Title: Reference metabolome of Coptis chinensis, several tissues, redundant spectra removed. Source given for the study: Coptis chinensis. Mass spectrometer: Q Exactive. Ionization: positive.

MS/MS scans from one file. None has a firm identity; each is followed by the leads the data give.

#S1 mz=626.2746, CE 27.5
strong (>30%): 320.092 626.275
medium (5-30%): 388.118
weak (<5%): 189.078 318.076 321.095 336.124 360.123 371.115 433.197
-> Formula candidates: C37H40NO8+ (score 0.51, explains 94%). Top candidate: [M+H]+ of C37H39NO8. Assuming C37H40NO8+: fragment formulas: 388.118 C23H18NO5+, 320.092 C19H14NO4+, 318.076 C19H12NO4+.

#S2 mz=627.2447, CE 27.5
strong (>30%): 627.245 [C34H35N4O8+ precursor]
medium (5-30%): 81.070 [C6H9+] 422.209 453.191 467.204 [C25H29N3O6+•] 495.241 505.222 511.248 540.236 609.447
-> Ion formula probably C34H35N4O8+. (p = 0.63)

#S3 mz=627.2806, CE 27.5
strong (>30%): 567.260 [C33H35N4O5+ (C2H4O2 lost)] 627.281 [C35H39N4O7+ precursor]
medium (5-30%): 315.163 [C22H21NO+•] 320.092 [C19H14NO4+] 321.096 333.174 [C22H23NO2+•] 336.122 [C20H18NO4+] 337.126 [C15H19N3O6+•] 351.185 [C25H23N2+] 507.241
-> Ion C35H39N4O7+, likely [M+H]+ of C35H38N4O7; structure open. (p = 0.77).
Candidates for C35H38N4O7 [M+H]+, with the chance of each: 37% CCC1c2cc3[nH]c4c(c3C)C(=O)C(O)(C(=O)OC)c4c3nc(cc4[nH]c(cc(n2)C1C)c(C(C)=O)c4C)C(C)C3CCC(=O)O; 7% CCC1C2C=c3[nH]c4c(c3C)C(=O)C(O)(C(=O)OC)C=4C3=NC(=Cc4[nH]c(c(C(C)=O)c4C)C=C(N2)C1C)C(C)C3C=CC(=O)O; 6% CCC1c2cc3[nH]c4c(c3C)C(=O)C(O)(C(=O)OC)c4c3[nH]c(cc4nc(cc(n2)C1C)C(C(C)=O)=C4C)C(C)C3CCC(=O)O (in silico); 50% other

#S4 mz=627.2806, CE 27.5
strong (>30%): 567.260 [C33H35N4O5+ (C2H4O2 lost)] 627.281 [C35H39N4O7+ precursor]
medium (5-30%): 449.194 494.232 [C32H32NO4+] 507.241
weak (<5%): 435.219 463.213 481.226 495.238 539.231
-> Ion C35H39N4O7+, likely [M+H]+ of C35H38N4O7; structure open. (p = 0.77).
Candidates for C35H38N4O7 [M+H]+, with the chance of each: 29% CCC1c2cc3[nH]c4c(c3C)C(=O)C(O)(C(=O)OC)c4c3nc(cc4[nH]c(cc(n2)C1C)c(C(C)=O)c4C)C(C)C3CCC(=O)O; 3% CC(=O)c1c(C)c2[nH]c1=Cc1[nH]c(c(CCC(=O)O)c1C)C=c1[nH]c(c(CCC(=O)O)c1C)=Cc1[nH]c(c(C)c1CCC(=O)O)C=2 (in silico); 68% other

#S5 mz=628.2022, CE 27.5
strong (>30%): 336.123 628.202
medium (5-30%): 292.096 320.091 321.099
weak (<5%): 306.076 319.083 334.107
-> Formula candidates: C31H34NO13+ (score 0.64, explains 100%). Assuming C31H34NO13+: peaks explained: 336.123 C20H18NO4+, 334.107 C20H16NO4+, 320.091 C19H14NO4+, 292.096 C18H14NO3+.

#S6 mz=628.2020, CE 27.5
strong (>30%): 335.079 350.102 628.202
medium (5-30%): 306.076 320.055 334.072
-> Formula candidates: C31H34NO13+ (score 0.64, explains 100%). Assuming C31H34NO13+: assigned ions: 350.102 C20H16NO5+, 334.072 C19H12NO5+, 320.055 C18H10NO5+, 306.076 C18H12NO4+.

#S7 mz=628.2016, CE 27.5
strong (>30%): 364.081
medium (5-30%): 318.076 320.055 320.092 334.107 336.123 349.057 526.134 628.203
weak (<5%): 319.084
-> Formula candidates: C31H34NO13+ (score 0.47, explains 100%).

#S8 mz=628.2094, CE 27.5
strong (>30%): 136.062 [C5H6N5+]
medium (5-30%): 268.104
-> Ion formula probably C25H34N5O14+. (p = 0.56)

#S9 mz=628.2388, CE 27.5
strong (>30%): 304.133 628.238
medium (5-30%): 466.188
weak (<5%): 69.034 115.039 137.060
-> Neutral losses: C6H10O5 to 466.188, C12H20O10 to 304.133. Formula candidates: C32H38NO12+ (score 0.54, explains 100%). Assuming C32H38NO12+: fragment formulas: 466.188 C26H28NO7+, 304.133 C20H18NO2+, 137.060 C8H9O2+.

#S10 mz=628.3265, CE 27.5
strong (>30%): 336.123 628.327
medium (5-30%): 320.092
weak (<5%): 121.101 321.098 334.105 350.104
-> Formula candidates: C38H46NO7+ (score 0.46, explains 80%).

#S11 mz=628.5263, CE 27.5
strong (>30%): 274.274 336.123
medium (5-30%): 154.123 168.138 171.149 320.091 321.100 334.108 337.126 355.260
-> By mass alone: 168.138 C10H18NO+, 154.123 C9H16NO+.

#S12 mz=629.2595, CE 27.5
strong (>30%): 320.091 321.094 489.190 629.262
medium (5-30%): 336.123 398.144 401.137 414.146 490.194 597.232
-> Neutral losses: CH4O to 597.232. Formula candidates: C27H42N4O11P+ (score 0.09, explains 100%).

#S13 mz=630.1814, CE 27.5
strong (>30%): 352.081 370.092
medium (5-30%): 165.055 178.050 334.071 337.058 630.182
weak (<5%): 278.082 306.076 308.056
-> Formula candidates: C30H32NO14+ (score 0.72, explains 95%). Assuming C30H32NO14+: peaks explained: 370.092 C19H16NO7+, 352.081 C19H14NO6+, 334.071 C19H12NO5+, 306.076 C18H12NO4+, 178.050 C9H8NO3+, 165.055 C9H9O3+.

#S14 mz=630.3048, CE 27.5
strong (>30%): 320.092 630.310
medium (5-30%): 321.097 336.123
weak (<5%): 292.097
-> Formula candidates: C30H49NO11P+ (score 0.32, explains 100%); C37H44NO8+ (score 0.11, explains 100%).

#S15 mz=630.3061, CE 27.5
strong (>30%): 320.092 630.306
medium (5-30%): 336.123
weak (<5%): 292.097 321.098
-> Formula candidates: C37H44NO8+ (score 0.52, explains 100%). Top candidate: [M+H]+ of C37H43NO8. Assuming C37H44NO8+: assigned ions: 336.123 C20H18NO4+, 320.092 C19H14NO4+.
